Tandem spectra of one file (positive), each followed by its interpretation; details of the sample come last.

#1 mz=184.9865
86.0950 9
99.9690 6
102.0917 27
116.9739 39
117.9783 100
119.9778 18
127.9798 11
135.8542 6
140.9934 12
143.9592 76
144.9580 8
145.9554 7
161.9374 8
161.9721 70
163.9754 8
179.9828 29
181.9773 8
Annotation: Likely inorganic or metal-containing ion. Eluted at 14.5 min.

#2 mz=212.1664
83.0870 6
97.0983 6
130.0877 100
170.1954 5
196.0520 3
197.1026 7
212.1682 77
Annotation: Ranked ion formulas (unconfirmed): C12H22NO2+ 0.35. Fragments with one fitting formula: 83.0870 C6H11+. Eluted at 14.6 min.

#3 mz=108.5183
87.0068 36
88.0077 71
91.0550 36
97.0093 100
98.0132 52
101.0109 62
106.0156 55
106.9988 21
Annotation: Unknown. Eluted at 14.7 min.

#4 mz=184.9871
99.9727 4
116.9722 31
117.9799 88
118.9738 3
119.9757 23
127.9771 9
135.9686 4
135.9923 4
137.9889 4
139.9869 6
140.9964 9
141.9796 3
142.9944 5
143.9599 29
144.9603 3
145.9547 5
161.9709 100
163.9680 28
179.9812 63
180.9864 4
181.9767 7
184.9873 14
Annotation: Likely inorganic or metal-containing ion. Eluted at 14.7 min.

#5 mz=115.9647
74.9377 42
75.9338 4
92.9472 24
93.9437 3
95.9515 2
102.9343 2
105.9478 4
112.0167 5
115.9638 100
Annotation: Likely inorganic or metal-containing ion. Eluted at 14.7 min.

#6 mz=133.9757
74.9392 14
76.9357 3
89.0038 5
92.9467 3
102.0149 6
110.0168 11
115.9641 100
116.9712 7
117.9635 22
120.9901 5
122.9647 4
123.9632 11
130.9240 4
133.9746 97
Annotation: Likely inorganic or metal-containing ion. Eluted at 14.7 min.

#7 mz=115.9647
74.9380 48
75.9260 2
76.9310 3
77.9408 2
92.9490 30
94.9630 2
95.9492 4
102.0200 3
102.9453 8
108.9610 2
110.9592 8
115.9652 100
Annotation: Likely inorganic or metal-containing ion. Eluted at 14.7 min.

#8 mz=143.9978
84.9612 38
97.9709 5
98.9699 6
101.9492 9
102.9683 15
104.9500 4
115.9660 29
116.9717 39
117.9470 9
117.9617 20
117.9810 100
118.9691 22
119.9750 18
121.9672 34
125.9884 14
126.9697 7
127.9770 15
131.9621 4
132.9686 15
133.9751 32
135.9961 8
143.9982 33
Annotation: Likely inorganic or metal-containing ion. Eluted at 14.7 min.

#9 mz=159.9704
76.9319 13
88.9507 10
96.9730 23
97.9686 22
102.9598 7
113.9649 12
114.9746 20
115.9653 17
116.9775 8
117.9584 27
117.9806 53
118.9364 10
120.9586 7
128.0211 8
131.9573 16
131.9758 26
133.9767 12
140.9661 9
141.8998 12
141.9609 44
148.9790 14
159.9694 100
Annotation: Best ion formula, uncertain: C4H2NO4S+. Eluted at 14.7 min.

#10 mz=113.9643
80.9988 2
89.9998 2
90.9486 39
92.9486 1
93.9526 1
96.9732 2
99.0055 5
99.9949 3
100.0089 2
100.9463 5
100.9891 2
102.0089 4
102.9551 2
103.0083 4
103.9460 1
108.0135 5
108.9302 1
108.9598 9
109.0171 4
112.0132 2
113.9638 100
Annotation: Likely inorganic or metal-containing ion. Eluted at 14.7 min.

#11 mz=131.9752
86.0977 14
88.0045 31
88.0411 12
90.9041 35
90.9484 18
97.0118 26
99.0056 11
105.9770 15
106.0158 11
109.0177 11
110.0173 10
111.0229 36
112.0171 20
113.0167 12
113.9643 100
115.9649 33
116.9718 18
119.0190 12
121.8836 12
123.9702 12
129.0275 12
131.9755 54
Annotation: Likely inorganic or metal-containing ion. A better scan would help confirm this. Eluted at 14.7 min.

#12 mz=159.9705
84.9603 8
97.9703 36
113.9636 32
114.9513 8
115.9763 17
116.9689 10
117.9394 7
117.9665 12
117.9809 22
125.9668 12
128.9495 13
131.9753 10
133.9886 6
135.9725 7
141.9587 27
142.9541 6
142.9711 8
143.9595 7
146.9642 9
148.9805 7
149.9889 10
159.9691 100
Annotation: Best ion formula, uncertain: C4H2NO4S+. Eluted at 14.7 min.

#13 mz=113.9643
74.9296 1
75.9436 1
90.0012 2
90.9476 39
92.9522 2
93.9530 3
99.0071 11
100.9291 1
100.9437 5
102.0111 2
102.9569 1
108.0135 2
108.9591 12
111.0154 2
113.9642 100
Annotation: Probably not a sample metabolite as such: iron adduct ion, FeC2H4NO+. Eluted at 14.7 min.

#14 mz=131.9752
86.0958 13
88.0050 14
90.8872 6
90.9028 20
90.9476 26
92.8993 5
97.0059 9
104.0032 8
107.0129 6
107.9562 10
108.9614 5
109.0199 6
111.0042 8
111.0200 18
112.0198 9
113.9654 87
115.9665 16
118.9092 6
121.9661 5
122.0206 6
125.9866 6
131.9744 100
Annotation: Likely inorganic or metal-containing ion. Eluted at 14.7 min.

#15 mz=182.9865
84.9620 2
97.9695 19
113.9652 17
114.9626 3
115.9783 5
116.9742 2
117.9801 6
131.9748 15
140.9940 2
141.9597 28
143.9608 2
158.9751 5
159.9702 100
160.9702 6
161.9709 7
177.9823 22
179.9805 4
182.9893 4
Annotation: Likely inorganic or metal-containing ion. Eluted at 14.8 min.

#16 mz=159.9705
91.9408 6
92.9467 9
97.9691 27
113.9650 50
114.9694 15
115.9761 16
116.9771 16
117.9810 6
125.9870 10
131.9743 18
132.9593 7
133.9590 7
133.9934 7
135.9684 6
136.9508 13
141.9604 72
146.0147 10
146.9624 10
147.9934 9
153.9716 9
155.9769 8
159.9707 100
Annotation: Best ion formula, uncertain: C4H2NO4S+. Eluted at 14.8 min.
Peak assignments: 97.9691 = C3NOS+ loss of CH2O3; 113.9650 = C3NO2S+ loss of CH2O2; 131.9743 = C3H2NO3S+ loss of CO; 132.9593 = C3HO4S+ loss of HCN; 141.9604 = C4NO3S+ loss of H2O; 159.9707 = precursor

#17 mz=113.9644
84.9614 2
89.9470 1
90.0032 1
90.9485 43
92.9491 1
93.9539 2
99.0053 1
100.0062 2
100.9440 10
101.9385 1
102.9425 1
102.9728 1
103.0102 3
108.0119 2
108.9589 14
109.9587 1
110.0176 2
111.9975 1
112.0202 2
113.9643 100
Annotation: Likely inorganic or metal-containing ion. Eluted at 14.8 min.

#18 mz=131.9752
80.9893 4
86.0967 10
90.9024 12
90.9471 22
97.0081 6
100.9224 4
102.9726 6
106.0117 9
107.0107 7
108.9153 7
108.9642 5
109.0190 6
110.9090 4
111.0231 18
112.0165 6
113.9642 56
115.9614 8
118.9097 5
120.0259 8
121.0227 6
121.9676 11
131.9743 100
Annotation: Likely inorganic or metal-containing ion. Eluted at 14.8 min.

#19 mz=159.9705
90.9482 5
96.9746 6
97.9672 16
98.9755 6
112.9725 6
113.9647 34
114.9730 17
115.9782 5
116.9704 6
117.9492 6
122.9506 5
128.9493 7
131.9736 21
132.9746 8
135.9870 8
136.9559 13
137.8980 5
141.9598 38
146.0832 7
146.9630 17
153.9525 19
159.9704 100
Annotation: Likely inorganic or metal-containing ion. Eluted at 14.8 min.

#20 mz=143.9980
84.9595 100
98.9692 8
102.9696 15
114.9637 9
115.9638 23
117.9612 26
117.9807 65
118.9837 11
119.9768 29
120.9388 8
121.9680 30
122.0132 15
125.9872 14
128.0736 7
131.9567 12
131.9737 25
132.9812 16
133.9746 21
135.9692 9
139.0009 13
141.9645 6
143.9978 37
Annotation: Likely inorganic or metal-containing ion. Eluted at 14.8 min.

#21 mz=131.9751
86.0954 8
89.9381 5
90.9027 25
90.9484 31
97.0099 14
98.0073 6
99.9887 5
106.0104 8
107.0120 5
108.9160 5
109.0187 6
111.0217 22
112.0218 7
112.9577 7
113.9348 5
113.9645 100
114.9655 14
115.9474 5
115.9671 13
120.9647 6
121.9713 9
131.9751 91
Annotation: Likely inorganic or metal-containing ion. Eluted at 14.8 min.

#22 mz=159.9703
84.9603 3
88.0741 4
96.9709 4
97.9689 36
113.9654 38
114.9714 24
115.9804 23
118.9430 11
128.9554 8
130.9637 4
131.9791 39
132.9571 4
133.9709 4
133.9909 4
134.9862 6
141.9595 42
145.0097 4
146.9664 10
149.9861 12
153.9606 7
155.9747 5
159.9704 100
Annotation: Likely inorganic or metal-containing ion. Eluted at 14.8 min.

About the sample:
Sample origin: Mus musculus
Instrument: Bruker impact HD (Q-TOF)
Preparation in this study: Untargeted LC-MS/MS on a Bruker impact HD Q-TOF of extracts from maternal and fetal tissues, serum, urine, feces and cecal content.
Sample metadata: time: embryonic day 17.5; material: fetal brain
Title: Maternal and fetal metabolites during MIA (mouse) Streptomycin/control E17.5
